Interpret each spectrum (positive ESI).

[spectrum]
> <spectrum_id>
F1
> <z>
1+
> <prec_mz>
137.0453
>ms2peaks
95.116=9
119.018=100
Tentative composition C5H5N4O+. This scan alone may not settle the call. Much of the strong signal is not assigned to this ion. It comes off at 237 s.

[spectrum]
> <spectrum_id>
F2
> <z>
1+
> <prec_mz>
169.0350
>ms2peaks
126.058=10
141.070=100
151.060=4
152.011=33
Tentative composition C5H5N4O3+. This scan alone may not settle the call. Much of the strong signal is not assigned to this ion. It comes off at 223 s.

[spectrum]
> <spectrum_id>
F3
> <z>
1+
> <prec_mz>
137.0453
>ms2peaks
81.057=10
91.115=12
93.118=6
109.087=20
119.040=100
Tentative composition C5H5N4O+. This scan alone may not settle the call. Much of the strong signal is not assigned to this ion. It comes off at 225 s.

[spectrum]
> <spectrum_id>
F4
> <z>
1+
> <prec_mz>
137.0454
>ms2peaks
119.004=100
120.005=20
Tentative composition C4H9O5+. This scan alone may not settle the call. Much of the strong signal is not assigned to this ion. It comes off at 231 s.

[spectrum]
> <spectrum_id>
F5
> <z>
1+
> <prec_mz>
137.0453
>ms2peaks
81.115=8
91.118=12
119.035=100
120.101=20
Tentative composition C4H9O5+. This scan alone may not settle the call. Estimated probability 0.66. It comes off at 227 s.
Peak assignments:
- m/z 119.035 C4H7O4+ (H2O lost)
Structure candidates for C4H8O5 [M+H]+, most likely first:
- 16% Threonic acid, O=C(O)C(O)C(O)CO
- 84% something else

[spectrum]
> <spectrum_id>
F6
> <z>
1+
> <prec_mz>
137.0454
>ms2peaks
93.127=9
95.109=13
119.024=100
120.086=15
Tentative composition C5H5N4O+. This scan alone may not settle the call. Much of the strong signal is not assigned to this ion. It comes off at 229 s.

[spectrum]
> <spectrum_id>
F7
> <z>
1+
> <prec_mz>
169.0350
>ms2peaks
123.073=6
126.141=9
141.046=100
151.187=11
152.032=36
Tentative composition C5H5N4O3+. This scan alone may not settle the call. Much of the strong signal is not assigned to this ion. It comes off at 234 s.

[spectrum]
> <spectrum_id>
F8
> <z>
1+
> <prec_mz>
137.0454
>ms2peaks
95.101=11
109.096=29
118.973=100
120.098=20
Tentative composition C4H9O5+. This scan alone may not settle the call. Much of the strong signal is not assigned to this ion. It comes off at 233 s.

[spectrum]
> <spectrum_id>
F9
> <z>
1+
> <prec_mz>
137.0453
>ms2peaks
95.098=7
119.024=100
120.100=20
Tentative composition C4H9O5+. This scan alone may not settle the call. Much of the strong signal is not assigned to this ion. It comes off at 238 s.

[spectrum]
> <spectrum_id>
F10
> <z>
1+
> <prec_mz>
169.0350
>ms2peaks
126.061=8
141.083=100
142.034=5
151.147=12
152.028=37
Tentative composition C5H5N4O3+. This scan alone may not settle the call. Much of the strong signal is not assigned to this ion. It comes off at 232 s.

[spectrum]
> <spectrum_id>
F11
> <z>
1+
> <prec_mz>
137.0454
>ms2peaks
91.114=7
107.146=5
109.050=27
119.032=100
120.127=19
Tentative composition C5H5N4O+. It comes off at 226 s.

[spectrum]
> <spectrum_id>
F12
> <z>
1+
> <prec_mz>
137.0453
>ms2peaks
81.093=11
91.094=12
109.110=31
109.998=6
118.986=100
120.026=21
Tentative composition C5H5N4O+. This scan alone may not settle the call. Much of the strong signal is not assigned to this ion. It comes off at 234 s.

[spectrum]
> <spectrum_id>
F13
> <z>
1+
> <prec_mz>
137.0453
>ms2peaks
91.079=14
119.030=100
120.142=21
Tentative composition C5H5N4O+. This scan alone may not settle the call. Much of the strong signal is not assigned to this ion. It comes off at 235 s.

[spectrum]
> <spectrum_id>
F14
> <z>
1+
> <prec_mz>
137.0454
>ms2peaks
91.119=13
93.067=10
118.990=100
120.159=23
Tentative composition C4H9O5+. This scan alone may not settle the call. Much of the strong signal is not assigned to this ion. It comes off at 236 s.

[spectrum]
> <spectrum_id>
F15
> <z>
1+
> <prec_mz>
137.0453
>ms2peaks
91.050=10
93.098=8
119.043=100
Tentative composition C4H9O5+. This scan alone may not settle the call. Much of the strong signal is not assigned to this ion. It comes off at 242 s.

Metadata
Acquired on: LTQ Orbitrap Velos (Thermo Scientific)
Run type: pooled QC
Data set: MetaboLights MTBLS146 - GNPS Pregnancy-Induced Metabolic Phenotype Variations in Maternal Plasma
